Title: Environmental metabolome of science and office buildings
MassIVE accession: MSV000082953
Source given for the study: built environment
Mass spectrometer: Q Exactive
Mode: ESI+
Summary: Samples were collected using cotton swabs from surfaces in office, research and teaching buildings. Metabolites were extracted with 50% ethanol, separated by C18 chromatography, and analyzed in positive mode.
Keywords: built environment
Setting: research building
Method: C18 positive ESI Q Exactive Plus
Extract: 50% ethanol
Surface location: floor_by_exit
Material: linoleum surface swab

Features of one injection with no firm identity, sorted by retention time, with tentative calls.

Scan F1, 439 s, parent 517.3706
57.0701|1% C4H9+;67.0155|1% C2H4NaO+;71.0855|1% C5H11+;85.1011|1% C6H13+;87.0439|1% C4H7O2+;89.0596|13% C4H9O2+;90.0630|1%;133.0858|7%;134.0892|1%;144.0768|2%;166.0898|2%;177.1120|2% C8H17O4+;188.1030|2%;210.1158|2%;221.1380|1% C10H21O5+;232.1290|1%;283.1744|1% C12H27O7+;517.3707|100% precursor
ID: Tentative composition C26H54NaO8+. (p = 0.63).
Possible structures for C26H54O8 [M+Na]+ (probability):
  Dodecylheptaglycol, CCCCCCCCCCCCOCCOCCOCCOCCOCCOCCOCCO 0.26
  CCCCCCCCCCOCCOCCOCCOCCOCCOCCOCCOCC 0.05
  none of these 0.69

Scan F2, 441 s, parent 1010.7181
73.0647|2%;87.0440|24% C4H7O2+;89.0595|100% C4H9O2+;117.0908|3%;130.0861|6%;131.0701|7% C6H11O3+;133.0857|70%;175.0962|5% C8H15O4+;177.1119|24% C8H17O4+;219.1223|2%;221.1381|5% C10H21O5+;283.1748|2%;811.4880|6% C36H75O19+ (loss of C13H29N);1010.7225|6% precursor
ID: Tentative composition C49H104NO19+. (p = 0.68).
Possible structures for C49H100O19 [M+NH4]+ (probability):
  CCCCCCCCCCCCCOCCOCCOCCOCCOCCOCCOCCOCCOCCOCCOCCOCCOCCOCCOCCOCCOCCOCCO 0.38
  CC(C)CCCCCCCCCCOCCOCCOCCOCCOCCOCCOCCOCCOCCOCCOCCOCCOCCOCCOCCOCCOCCOCCO 0.11
  none of these 0.51

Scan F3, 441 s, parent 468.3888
57.0701|23% C4H9+;71.0855|21% C5H11+;73.0648|5% C4H9O+;85.1011|15% C6H13+;87.0439|3%;89.0596|100%;97.1012|3%;99.1167|3%;111.1165|2%;117.0908|3%;130.0860|2%;133.0858|51%;169.1950|2%;177.1119|18%;195.1226|3%;257.2470|7% C16H33O2+;283.1747|22% C12H27O7+ (loss of C12H27N);301.2731|3%;451.3624|23% C24H51O7+ (loss of NH3);452.3655|3%
ID: Tentatively Hexaethylene glycol monododecyl ether, CCCCCCCCCCCCOCCOCCOCCOCCOCCOCCO or a related isomer (C24H50O7, [M+NH4]+). Class: Organooxygen compounds. (p = 0.57).
Possible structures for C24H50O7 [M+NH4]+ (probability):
  Hexaethylene glycol monododecyl ether, CCCCCCCCCCCCOCCOCCOCCOCCOCCOCCO 0.57
  none of these 0.43

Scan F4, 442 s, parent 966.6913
73.0647|2%;87.0440|20% C4H7O2+;89.0595|100% C4H9O2+;117.0908|3%;130.0862|4%;131.0701|7% C6H11O3+;133.0857|69%;134.0891|2%;175.0963|5% C8H15O4+;177.1118|24% C8H17O4+;221.1381|5% C10H21O5+;283.1747|2%;767.4609|7% C34H71O18+ (loss of C13H29N);966.6969|6% precursor
ID: Tentatively CCCCCCCCCCCCCOCCOCCOCCOCCOCCOCCOCCOCCOCCOCCOCCOCCOCCOCCOCCOCCOCCO or a related isomer (C47H96O18, [M+NH4]+). (p = 0.51).
Possible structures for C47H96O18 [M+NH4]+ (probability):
  CCCCCCCCCCCCCOCCOCCOCCOCCOCCOCCOCCOCCOCCOCCOCCOCCOCCOCCOCCOCCOCCO 0.30
  CC(C)CCCCCCCCCCOCCOCCOCCOCCOCCOCCOCCOCCOCCOCCOCCOCCOCCOCCOCCOCCOCCO 0.11
  none of these 0.59

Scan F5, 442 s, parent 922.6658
73.0647|2%;87.0440|19% C4H7O2+;89.0595|100% C4H9O2+;90.0628|2%;117.0908|3%;130.0861|5%;131.0701|6% C6H11O3+;133.0857|66%;134.0890|2%;175.0962|4% C8H15O4+;177.1118|23% C8H17O4+;221.1381|4% C10H21O5+;283.1746|2%;723.4357|6% C32H67O17+ (loss of C13H29N);922.6703|3% precursor
ID: Tentatively CCCCCCCCCCCCCOCCOCCOCCOCCOCCOCCOCCOCCOCCOCCOCCOCCOCCOCCOCCOCCO or a related isomer (C45H92O17, [M+NH4]+). Class: Organooxygen compounds. (p = 0.50).
Possible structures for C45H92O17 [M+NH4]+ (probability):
  CCCCCCCCCCCCCOCCOCCOCCOCCOCCOCCOCCOCCOCCOCCOCCOCCOCCOCCOCCOCCO 0.41
  CC(C)CCCCCCCCCCOCCOCCOCCOCCOCCOCCOCCOCCOCCOCCOCCOCCOCCOCCOCCOCCO 0.03
  none of these 0.56

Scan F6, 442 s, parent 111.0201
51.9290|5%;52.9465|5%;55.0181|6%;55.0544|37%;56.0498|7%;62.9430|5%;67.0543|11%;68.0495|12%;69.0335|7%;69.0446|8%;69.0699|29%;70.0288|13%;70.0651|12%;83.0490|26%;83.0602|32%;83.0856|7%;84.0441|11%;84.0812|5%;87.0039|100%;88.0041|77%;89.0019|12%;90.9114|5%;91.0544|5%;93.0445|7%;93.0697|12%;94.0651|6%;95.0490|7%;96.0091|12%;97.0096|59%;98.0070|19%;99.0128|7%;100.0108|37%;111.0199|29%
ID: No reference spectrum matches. No confident formula. Small ions: 55.0181 C3H3O+.

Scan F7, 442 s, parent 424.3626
57.0701|24% C4H9+;69.0699|2%;71.0855|23% C5H11+;73.0647|4% C4H9O+;85.1011|17% C6H13+;87.0439|2%;89.0596|100%;90.0629|2%;97.1011|3%;99.1167|4%;107.0701|2%;111.1167|2%;130.0862|3%;133.0858|55%;134.0891|2%;151.0961|4% C6H15O4+;169.1949|2%;177.1119|11%;195.1228|3%;239.1486|29% C10H23O6+ (loss of C12H27N);257.2471|5%;301.2726|2%;407.3362|30% C22H47O6+ (loss of NH3);408.3397|5%
ID: Likely Laureth-5, CCCCCCCCCCCCOCCOCCOCCOCCOCCO or a close isomer (C22H46O6, [M+NH4]+). Class: Organooxygen compounds. (p = 0.80).
Possible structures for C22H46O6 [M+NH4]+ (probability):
  Laureth-5, CCCCCCCCCCCCOCCOCCOCCOCCOCCO 0.80
  none of these 0.20

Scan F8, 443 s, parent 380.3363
57.0701|23% C4H9+;71.0855|22% C5H11+;73.0648|3%;85.1011|16% C6H13+;89.0596|100%;90.0629|3%;97.1011|3%;99.1168|2%;107.0702|8% C4H11O3+;130.0862|4%;133.0858|41%;151.0963|6% C6H15O4+;177.1119|11%;195.1226|47% C8H19O5+ (loss of C12H27N);196.1257|3%;257.2476|3%;363.3098|43% C20H43O5+ (loss of NH3);364.3134|6%
ID: Likely 3,6,9,12-Tetraoxatetracosan-1-ol, CCCCCCCCCCCCOCCOCCOCCOCCO or a close isomer (C20H42O5, [M+NH4]+). Class: Organooxygen compounds. (p = 0.81).
Possible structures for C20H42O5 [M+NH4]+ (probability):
  3,6,9,12-Tetraoxatetracosan-1-ol, CCCCCCCCCCCCOCCOCCOCCOCCO 0.81
  2-[2-[2-[2-(3-methylundecoxy)ethoxy]ethoxy]ethoxy]ethanol, CCCCCCCCC(C)CCOCCOCCOCCOCCO 0.06
  none of these 0.13

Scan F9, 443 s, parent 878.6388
73.0647|2%;87.0440|17% C4H7O2+;89.0595|100% C4H9O2+;90.0628|2%;117.0908|2%;130.0861|4%;131.0701|5% C6H11O3+;133.0857|65%;134.0890|2%;175.0962|4%;177.1119|22% C8H17O4+;221.1380|4% C10H21O5+;679.4090|7% C30H63O16+ (loss of C13H29N);878.6409|4% precursor
ID: Tentative composition C43H92NO16+. (p = 0.62).
Possible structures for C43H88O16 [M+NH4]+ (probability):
  CCCCCCCCCCCCCOCCOCCOCCOCCOCCOCCOCCOCCOCCOCCOCCOCCOCCOCCOCCO 0.34
  none of these 0.66

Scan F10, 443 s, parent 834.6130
71.0855|2%;73.0647|2%;87.0440|15% C4H7O2+;89.0595|100% C4H9O2+;117.0908|2%;130.0861|4%;131.0701|4% C6H11O3+;133.0857|62%;175.0962|3%;177.1118|21% C8H17O4+;221.1380|4% C10H21O5+;635.3835|7% C28H59O15+ (loss of C13H29N);834.6144|3% precursor
ID: Tentatively CCCCCCCCCCCCCOCCOCCOCCOCCOCCOCCOCCOCCOCCOCCOCCOCCOCCOCCO or a related isomer (C41H84O15, [M+NH4]+). Class: Organooxygen compounds. (p = 0.51).
Possible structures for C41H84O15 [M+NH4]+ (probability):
  CCCCCCCCCCCCCOCCOCCOCCOCCOCCOCCOCCOCCOCCOCCOCCOCCOCCOCCO 0.37
  CC(C)CCCCCCCCCCOCCOCCOCCOCCOCCOCCOCCOCCOCCOCCOCCOCCOCCOCCO 0.05
  none of these 0.58

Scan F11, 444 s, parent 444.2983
57.0701|19% C4H9+;69.0699|4%;71.0855|20% C5H11+;73.0647|2%;81.0698|2%;83.0855|3%;85.1011|16% C6H13+;89.0596|100% C4H9O2+;90.0629|3%;97.1012|4%;107.0702|7% C4H11O3+;130.0862|4%;133.0858|30%;151.0963|85% C6H15O4+;152.0996|4%;285.2783|3%;311.2947|2%;347.3151|74% C20H43O4+ (loss of H3NO3S);348.3187|10%;403.2359|2%
ID: Likely 2-[2-(2-tetradecoxyethoxy)ethoxy]ethyl hydrogen sulfate, CCCCCCCCCCCCCCOCCOCCOCCOS(=O)(=O)O or a close isomer (C20H42O7S, [M+NH4]+). Class: Organic sulfuric acids and derivatives. (p = 0.71).
Possible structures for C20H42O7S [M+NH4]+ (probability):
  2-[2-(2-tetradecoxyethoxy)ethoxy]ethyl hydrogen sulfate, CCCCCCCCCCCCCCOCCOCCOCCOS(=O)(=O)O 0.71
  none of these 0.29

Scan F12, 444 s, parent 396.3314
55.0545|36% C4H7+;57.0701|48% C4H9+;59.0493|7% C3H7O+;69.0700|3%;71.0855|9% C5H11+;73.0648|6% C4H9O+;81.0698|5% C6H9+;83.0854|24% C6H11+;85.1011|5% C6H13+;86.0600|23%;87.0440|47% C4H7O2+;88.0757|6%;89.0596|100% C4H9O2+;90.0630|7%;95.0854|4% C7H11+;101.0961|91% C6H13O+;102.0996|3%;109.1010|5% C8H13+;117.0909|8% C6H13O2+;119.1066|7% C6H15O2+;121.0651|3%;130.0862|7%;131.0702|28% C6H11O3+;133.0858|23%;134.0893|3%;142.1225|29%;145.1222|30% C8H17O2+;160.1330|57% C8H18NO2+;177.1122|6% C8H17O4+;189.1484|93% C10H21O3+;190.1517|6%;195.1227|6% C8H19O5+;196.1262|3%;205.1433|24% C10H21O4+ (loss of C10H25NO2);207.1589|6% C10H23O4+ (loss of C10H23NO2);378.3323|6%
ID: Tentative composition C20H46NO6+. This spectrum alone may not be enough to confirm it. (p = 0.55)

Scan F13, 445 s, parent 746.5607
57.0701|3%;71.0855|3%;73.0647|2%;85.1011|2%;87.0440|12% C4H7O2+;89.0595|100% C4H9O2+;90.0628|2%;130.0861|5%;131.0702|4%;133.0857|63%;134.0890|2%;175.0963|2%;177.1119|20% C8H17O4+;221.1381|4%;547.3321|10% C24H51O13+ (loss of C13H29N);746.5597|2% precursor
ID: Tentative composition C37H80NO13+. Class: Organooxygen compounds. (p = 0.66).
Possible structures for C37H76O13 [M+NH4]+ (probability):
  CCCCCCCCCCCCCOCCOCCOCCOCCOCCOCCOCCOCCOCCOCCOCCOCCO 0.16
  CCCCCCCCCCCC(C)OCCOCCOCCOCCOCCOCCOCCOCCOCCOCCOCCOCCO (in silico) 0.06
  none of these 0.78

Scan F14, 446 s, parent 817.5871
73.0647|3%;87.0440|17% C4H7O2+;89.0596|100% C4H9O2+;90.0628|2%;107.0702|3%;117.0908|2%;130.0862|6%;131.0702|5% C6H11O3+;133.0858|63%;175.0963|3%;177.1119|18% C8H17O4+;221.1380|3%;471.2359|3%
ID: Tentatively CCCCCCCCCCCCCOCCOCCOCCOCCOCCOCCOCCOCCOCCOCCOCCOCCOCCOCCO or a related isomer (C41H84O15, [M+H]+). (p = 0.54).
Possible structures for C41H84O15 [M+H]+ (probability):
  CCCCCCCCCCCCCOCCOCCOCCOCCOCCOCCOCCOCCOCCOCCOCCOCCOCCOCCO 0.54
  none of these 0.46

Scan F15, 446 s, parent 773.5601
73.0647|2%;87.0440|13% C4H7O2+;89.0596|100% C4H9O2+;90.0629|2%;117.0908|2%;130.0862|5%;131.0701|4% C6H11O3+;133.0857|61%;134.0891|2%;175.0961|2%;177.1119|17% C8H17O4+;221.1382|2%
ID: Tentative composition C39H81O14+. This ion alone may not settle the call. (p = 0.64)

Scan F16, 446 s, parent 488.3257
57.0701|20% C4H9+;69.0699|3%;71.0855|24% C5H11+;73.0647|3%;83.0854|3%;85.1011|16% C6H13+;87.0439|2%;89.0596|100% C4H9O2+;90.0629|2%;97.1011|3%;99.1167|3%;107.0702|8% C4H11O3+;111.1169|2%;130.0862|4%;133.0858|42%;151.0962|6% C6H15O4+;177.1119|11% C8H17O4+;195.1225|43% C8H19O5+;285.2783|3%;391.3412|88% C22H47O5+ (loss of H3NO3S);392.3448|13%
ID: Likely CCCCCCCCCCCCCCOCCOCCOCCOCCOS(=O)(=O)O or a close isomer (C22H46O8S, [M+NH4]+). Class: Organic sulfuric acids and derivatives. (p = 0.73).
Possible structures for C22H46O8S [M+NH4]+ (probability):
  CCCCCCCCCCCCCCOCCOCCOCCOCCOS(=O)(=O)O 0.73
  none of these 0.27
